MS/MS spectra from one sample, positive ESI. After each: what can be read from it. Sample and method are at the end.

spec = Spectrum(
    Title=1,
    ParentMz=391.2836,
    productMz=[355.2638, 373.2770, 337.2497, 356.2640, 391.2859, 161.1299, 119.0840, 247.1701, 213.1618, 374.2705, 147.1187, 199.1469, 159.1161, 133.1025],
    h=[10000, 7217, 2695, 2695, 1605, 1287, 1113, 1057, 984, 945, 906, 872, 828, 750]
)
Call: Ion formula C24H39O4+; adduct and structure open. A better scan would help confirm this. Eluted at 256 s.

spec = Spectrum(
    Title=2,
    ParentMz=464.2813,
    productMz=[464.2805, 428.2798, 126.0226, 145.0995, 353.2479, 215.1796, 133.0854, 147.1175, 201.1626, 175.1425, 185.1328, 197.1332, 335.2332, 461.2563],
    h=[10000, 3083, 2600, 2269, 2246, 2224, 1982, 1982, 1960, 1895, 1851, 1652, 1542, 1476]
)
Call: Ion formula probably C26H42NO4S+. A better scan would help confirm this. Eluted at 248 s.

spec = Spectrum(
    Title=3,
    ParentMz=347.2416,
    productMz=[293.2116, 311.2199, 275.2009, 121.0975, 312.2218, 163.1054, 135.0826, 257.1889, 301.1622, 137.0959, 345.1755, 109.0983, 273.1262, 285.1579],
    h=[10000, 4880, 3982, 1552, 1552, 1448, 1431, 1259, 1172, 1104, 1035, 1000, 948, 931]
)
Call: C18H35O6+; most likely C18H34O6 as [M+H]+. No structure assigned. Eluted at 240 s.

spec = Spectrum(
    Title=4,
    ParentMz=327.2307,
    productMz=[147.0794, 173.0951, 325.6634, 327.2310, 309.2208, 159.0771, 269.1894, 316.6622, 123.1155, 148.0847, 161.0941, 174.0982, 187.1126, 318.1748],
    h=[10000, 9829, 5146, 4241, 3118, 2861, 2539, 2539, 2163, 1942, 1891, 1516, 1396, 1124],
    ion=["C10H11O+", "C12H13O+", "", "C22H31O2+ precursor", "C22H29O+ loss of H2O", "", "C19H25O+ loss of C3H6O", "", "C9H15+", "", "C11H13O+", "", "", ""]
)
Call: C22H31O2+; most likely C22H30O2 as [M+H]+. No structure assigned. Eluted at 257 s.
Candidates for C22H30O2 [M+H]+, with the chance of each: COc1ccc2c(c1)CCC1C2CCC2(C)C(O)C3(C)CCC12C3 19%; COc1ccc2c(c1)CCC1C2CCC2(C)C(=O)C(C)(C)CCC12 12%; COc1ccc2c(c1)CCC1C2CCC2(C)C(O)CC3CCCC312 9%; other 60%

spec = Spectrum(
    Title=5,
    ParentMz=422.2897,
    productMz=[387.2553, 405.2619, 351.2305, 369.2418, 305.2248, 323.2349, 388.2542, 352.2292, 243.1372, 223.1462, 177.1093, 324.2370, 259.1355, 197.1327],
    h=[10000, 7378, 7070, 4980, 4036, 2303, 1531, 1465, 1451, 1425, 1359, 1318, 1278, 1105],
    ion=["", "C24H37O5+ loss of NH3", "C24H31O2+ loss of H9NO3", "C24H33O3+ loss of 2 H2O + NH3", "C23H29+", "C23H31O+ loss of CH9NO4", "", "", "", "C17H19+", "", "", "", ""]
)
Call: Ion formula C24H40NO5+; adduct and structure open. Class: Steroids and steroid derivatives. Eluted at 247 s.

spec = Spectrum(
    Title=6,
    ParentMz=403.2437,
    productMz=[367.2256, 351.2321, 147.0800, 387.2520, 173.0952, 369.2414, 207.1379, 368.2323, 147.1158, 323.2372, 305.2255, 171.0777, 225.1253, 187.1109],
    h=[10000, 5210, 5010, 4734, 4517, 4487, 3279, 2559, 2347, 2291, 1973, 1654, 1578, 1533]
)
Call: Low-mass fragments fit 147.1158 C11H15+. Formula: undetermined. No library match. Eluted at 245 s.

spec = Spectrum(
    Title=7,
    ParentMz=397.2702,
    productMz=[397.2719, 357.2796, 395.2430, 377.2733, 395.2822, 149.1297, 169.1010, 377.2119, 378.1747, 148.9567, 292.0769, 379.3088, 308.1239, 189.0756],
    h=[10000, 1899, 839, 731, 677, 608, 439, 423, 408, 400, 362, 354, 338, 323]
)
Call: Ion formula C24H38NaO3+; adduct and structure open. Another ion of the same compound would help confirm this. Eluted at 268 s.

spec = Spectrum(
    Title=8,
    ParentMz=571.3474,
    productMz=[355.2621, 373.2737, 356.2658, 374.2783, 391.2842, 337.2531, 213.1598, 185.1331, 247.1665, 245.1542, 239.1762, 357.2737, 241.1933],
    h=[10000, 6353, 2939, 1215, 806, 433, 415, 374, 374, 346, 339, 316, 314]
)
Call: Ion formula C30H51O10+; adduct and structure open. Some main peaks are unassigned, so the spectrum may be mixed. Eluted at 254 s.

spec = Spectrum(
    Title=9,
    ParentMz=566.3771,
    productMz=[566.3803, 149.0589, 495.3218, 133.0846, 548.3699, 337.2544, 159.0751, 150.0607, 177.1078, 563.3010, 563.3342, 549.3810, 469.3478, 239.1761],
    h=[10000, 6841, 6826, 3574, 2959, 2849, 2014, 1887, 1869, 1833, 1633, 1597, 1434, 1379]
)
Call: Low-mass fragments fit 159.0751 C6H11N2O3+. Formula: undetermined. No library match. Eluted at 240 s.

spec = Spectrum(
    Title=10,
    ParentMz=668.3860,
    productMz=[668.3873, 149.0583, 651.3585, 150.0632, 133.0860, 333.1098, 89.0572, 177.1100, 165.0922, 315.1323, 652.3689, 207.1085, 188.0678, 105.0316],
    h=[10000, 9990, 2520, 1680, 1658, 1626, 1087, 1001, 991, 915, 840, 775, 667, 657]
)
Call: Losses from the precursor: NH3 to 651.3585. Ranked ion formulas (unconfirmed): C37H54N3O8+, score 0.13. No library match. Eluted at 245 s.

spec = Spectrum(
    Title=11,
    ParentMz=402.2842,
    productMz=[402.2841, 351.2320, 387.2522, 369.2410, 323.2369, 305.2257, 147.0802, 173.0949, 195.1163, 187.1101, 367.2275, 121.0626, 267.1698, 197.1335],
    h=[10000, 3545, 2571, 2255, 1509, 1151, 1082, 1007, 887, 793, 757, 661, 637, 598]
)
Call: Formula: undetermined. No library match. Eluted at 247 s.

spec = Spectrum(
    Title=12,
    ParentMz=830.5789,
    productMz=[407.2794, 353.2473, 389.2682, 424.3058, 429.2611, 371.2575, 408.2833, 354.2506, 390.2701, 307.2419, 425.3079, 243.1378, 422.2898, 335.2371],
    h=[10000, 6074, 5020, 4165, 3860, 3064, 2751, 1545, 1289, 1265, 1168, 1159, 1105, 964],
    ion=["", "C24H33O2+", "", "C24H42NO5+", "C26H37O5+", "", "", "", "", "C23H31+", "", "C16H19O2+", "C24H40NO5+", "C24H31O+"]
)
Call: Ion formula probably C48H80NO10+. Another ion of the same compound would help confirm this. Eluted at 262 s.

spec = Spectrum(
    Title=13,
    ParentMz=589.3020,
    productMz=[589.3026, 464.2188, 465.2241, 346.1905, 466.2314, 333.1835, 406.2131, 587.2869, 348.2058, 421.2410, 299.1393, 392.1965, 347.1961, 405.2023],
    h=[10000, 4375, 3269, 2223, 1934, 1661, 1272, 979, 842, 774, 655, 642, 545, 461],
    ion=["C33H41N4O6+ precursor", "C31H30NO3+", "C28H33O6+", "", "", "C23H25O2+", "C29H28NO+", "", "C22H26N3O+", "C21H33N4O5+", "", "", "", "C26H29O4+"]
)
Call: C33H41N4O6+; most likely C33H40N4O6 as [M+H]+. No structure assigned. Class: Tetrapyrroles and derivatives. Eluted at 249 s.
Candidates for C33H40N4O6 [M+H]+, with the chance of each: CC=C1C(=CC2=NC(=Cc3[nH]c(CC4NC(=O)C(CC)=C4C)c(C)c3CCC(=O)O)C(CCC(=O)O)=C2C)NC(=O)C1C (in silico) 13%; other 87%

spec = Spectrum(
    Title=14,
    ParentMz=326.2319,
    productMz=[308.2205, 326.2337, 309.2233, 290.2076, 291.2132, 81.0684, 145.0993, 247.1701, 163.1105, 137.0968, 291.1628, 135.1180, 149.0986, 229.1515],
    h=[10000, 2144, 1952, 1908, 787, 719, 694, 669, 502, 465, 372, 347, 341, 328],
    ion=["C18H30NO3+ loss of H2O", "C18H32NO4+ precursor", "", "C18H28NO2+ loss of 2 H2O", "", "C6H9+", "C11H13+", "", "C11H15O+", "", "", "", "", ""]
)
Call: Ion formula probably C18H32NO4+. A better scan would help confirm this. Eluted at 265 s.

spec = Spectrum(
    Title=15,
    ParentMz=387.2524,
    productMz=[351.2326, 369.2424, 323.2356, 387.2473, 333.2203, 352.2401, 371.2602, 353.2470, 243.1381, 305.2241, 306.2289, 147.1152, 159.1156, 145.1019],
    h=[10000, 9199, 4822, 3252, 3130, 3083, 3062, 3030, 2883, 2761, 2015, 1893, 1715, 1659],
    ion=["", "C24H33O3+ loss of H2O", "C23H31O+ loss of CH2O2 + H2O", "C24H35O4+ precursor", "C24H29O+ loss of 3 H2O", "", "", "", "C16H19O2+", "C23H29+ loss of CH6O4", "", "C11H15+", "C12H15+", ""]
)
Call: Ion formula C24H35O4+; adduct and structure open. Class: Steroids and steroid derivatives. May be an in-source fragment. Eluted at 246 s.

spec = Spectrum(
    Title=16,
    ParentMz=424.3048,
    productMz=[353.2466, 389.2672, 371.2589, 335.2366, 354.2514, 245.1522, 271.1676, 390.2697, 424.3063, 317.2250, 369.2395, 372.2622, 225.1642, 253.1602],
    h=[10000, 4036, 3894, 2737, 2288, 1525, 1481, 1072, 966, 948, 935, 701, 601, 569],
    ion=["C24H33O2+ loss of H9NO3", "C24H37O4+ loss of H2O + NH3", "", "C24H31O+ loss of H11NO4", "", "", "", "", "C24H42NO5+ precursor", "", "", "", "", ""]
)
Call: [M+NH4]+ of C24H38O5; best candidate, uncertain: 7-Ketodeoxycholic acid, CC(CCC(=O)O)C1CCC2C3C(=O)CC4CC(O)CCC4(C)C3CC(O)C12C. Class: Steroids and steroid derivatives. Eluted at 258 s.
Candidates for C24H38O5 [M+NH4]+, with the chance of each: 7-Ketodeoxycholic acid, CC(CCC(=O)O)C1CCC2C3C(=O)CC4CC(O)CCC4(C)C3CC(O)C12C 65%; other 35%

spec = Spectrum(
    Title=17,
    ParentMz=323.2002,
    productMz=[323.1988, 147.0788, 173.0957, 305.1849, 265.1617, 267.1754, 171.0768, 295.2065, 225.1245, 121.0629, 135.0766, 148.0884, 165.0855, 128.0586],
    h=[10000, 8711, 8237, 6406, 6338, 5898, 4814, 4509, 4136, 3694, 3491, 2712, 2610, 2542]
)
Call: Ion formula C22H27O2+; adduct and structure open. A better scan would help confirm this. Eluted at 250 s.

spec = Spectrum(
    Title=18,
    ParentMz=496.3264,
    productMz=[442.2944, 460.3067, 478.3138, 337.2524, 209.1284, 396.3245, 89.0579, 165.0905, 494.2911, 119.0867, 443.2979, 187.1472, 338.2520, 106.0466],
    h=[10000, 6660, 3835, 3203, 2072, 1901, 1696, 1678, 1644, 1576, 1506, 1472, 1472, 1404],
    ion=["C27H40NO4+ loss of 3 H2O", "", "C27H44NO6+ loss of H2O", "C24H33O+", "", "", "", "C10H13O2+", "", "", "", "C14H19+", "C16H36NO6+", ""]
)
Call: Likely Ser-CA, CC(CCC(=O)NC(CO)C(=O)O)C1CCC2C3C(O)CC4CC(O)CCC4(C)C3CC(O)C12C or a close isomer (C27H45NO7, [M+H]+). Class: Steroids and steroid derivatives. Eluted at 246 s.

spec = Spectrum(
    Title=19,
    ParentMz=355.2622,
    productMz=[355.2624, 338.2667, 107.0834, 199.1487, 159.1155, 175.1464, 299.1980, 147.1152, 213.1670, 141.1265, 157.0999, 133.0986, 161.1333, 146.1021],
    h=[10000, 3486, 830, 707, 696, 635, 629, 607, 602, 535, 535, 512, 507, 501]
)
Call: Ion formula probably C24H35O2+. May be an in-source fragment. Eluted at 240 s.

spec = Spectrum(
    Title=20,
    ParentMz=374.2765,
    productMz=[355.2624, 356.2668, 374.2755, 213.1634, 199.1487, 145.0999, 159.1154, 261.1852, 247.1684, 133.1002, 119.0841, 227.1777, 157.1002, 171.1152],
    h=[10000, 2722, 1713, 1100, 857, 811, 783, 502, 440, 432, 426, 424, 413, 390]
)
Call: Low-mass fragments fit 159.1154 C12H15+, 145.0999 C11H13+. Formula: undetermined. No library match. Eluted at 242 s.

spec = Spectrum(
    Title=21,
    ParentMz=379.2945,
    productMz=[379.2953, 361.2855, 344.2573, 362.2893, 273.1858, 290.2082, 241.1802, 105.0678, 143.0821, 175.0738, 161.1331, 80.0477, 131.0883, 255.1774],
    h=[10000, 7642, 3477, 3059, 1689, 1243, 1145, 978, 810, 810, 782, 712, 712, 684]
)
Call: Ion formula probably C22H39N2O3+. A better scan would help confirm this. Eluted at 268 s.

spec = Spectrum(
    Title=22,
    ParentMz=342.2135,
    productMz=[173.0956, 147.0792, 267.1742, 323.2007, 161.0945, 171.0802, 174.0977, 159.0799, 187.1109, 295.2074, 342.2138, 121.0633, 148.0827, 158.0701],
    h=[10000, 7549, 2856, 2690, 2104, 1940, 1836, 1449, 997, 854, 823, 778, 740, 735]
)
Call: C22H29O3+; most likely C22H28O3 as [M+H]+. No structure assigned. What was isolated is the M+1 isotope of that ion. Eluted at 251 s.

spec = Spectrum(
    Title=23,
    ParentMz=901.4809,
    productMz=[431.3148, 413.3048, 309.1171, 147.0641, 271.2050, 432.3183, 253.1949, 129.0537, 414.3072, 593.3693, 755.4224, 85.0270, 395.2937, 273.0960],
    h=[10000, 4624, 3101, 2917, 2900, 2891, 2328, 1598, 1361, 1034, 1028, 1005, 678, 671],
    ion=["C27H43O4+", "C27H41O3+", "C12H21O9+", "C6H11O4+", "C19H27O+", "", "C19H25+", "C6H9O3+", "", "", "", "C4H5O2+", "C27H39O2+", "C12H17O7+"]
)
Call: [M+H]+ of C45H72O18; a weak lead is CC1OC(OC2C(OC3CCC4(C)C(=CCC5C4CCC4(C)C5CC5OC6(CCC(CO)CO6)C(C)C54)C3)OC(CO)C(O)C2OC2OC(CO)C(O)C(O)C2O)C(O)C(O)C1O or something close to it. Class: Steroids and steroid derivatives. Eluted at 266 s.

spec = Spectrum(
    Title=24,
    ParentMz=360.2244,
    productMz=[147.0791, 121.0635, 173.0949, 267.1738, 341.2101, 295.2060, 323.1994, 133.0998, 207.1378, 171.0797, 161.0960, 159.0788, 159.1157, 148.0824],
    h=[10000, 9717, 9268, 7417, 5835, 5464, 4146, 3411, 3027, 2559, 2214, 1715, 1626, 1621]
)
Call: Low-mass fragments fit 159.1157 C12H15+, 133.0998 C10H13+. Formula: undetermined. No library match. Eluted at 252 s.

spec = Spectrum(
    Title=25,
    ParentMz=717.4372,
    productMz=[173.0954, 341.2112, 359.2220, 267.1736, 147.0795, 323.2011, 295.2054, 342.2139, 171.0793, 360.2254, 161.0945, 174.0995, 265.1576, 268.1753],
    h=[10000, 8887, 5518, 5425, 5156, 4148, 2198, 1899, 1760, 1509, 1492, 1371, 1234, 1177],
    ion=["C12H13O+", "C22H29O3+", "", "C19H23O+", "C10H11O+", "", "C21H27O+", "", "C12H11O+", "", "C11H13O+", "", "C19H21O+", ""]
)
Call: Ion formula probably C44H61O8+. Eluted at 250 s.

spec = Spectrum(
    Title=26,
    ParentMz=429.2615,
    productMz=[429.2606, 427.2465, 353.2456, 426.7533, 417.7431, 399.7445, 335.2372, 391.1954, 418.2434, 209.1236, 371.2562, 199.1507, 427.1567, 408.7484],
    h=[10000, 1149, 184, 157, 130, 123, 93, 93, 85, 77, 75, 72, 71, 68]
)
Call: Ion formula probably C24H38NaO5+. Eluted at 262 s.

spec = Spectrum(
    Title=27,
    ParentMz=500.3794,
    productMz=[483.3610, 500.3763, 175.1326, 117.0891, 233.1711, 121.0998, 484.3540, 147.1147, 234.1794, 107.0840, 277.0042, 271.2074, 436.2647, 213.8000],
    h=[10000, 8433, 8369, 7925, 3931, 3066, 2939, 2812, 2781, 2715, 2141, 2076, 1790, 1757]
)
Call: Ion formula probably C24H54NO9+. Some main peaks are unassigned, so the spectrum may be mixed. Eluted at 263 s.

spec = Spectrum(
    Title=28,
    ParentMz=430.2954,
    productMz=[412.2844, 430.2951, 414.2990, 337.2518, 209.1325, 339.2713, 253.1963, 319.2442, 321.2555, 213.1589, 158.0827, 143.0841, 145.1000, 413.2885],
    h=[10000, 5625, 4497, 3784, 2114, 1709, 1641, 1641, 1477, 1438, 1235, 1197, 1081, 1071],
    ion=["C26H38NO3+ loss of H2O", "C26H40NO4+ precursor", "", "C24H33O+ loss of C2H7NO3", "C16H17+", "", "", "", "C24H33+", "", "", "C11H11+", "C11H13+", ""]
)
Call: Likely glycocholic acid, CC(CCC(=O)NCC(=O)O)C1CCC2C3C(O)CC4CC(O)CCC4(C)C3CC(O)C12C or a close isomer (C26H43NO6, [M+H-2H2O]+). Eluted at 254 s.
Candidates for C26H43NO6 [M+H-2H2O]+, with the chance of each: glycohyocholic acid, CC(CCC(=O)NCC(=O)O)C1CCC2C3C(O)C(O)C4CC(O)CCC4(C)C3CCC12C 8%; glycocholic acid, CC(CCC(=O)NCC(=O)O)C1CCC2C3C(O)CC4CC(O)CCC4(C)C3CC(O)C12C 8%; other 84%

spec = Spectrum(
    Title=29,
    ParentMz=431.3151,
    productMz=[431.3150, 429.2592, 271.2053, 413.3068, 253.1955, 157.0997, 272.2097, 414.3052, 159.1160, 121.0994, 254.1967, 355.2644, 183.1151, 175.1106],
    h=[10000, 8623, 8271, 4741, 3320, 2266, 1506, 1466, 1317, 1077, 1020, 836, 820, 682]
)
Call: Ion formula C27H43O4+; adduct and structure open. May be an in-source fragment. Eluted at 264 s.

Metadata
Source: Homo sapiens
Mass spectrometer: maXis impact HD
Sample: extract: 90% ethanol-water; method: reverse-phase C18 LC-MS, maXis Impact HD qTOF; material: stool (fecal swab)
Project: American Gut Phase 1 - Metabolomics
Tags: human, stool, fecal, metabolome
MassIVE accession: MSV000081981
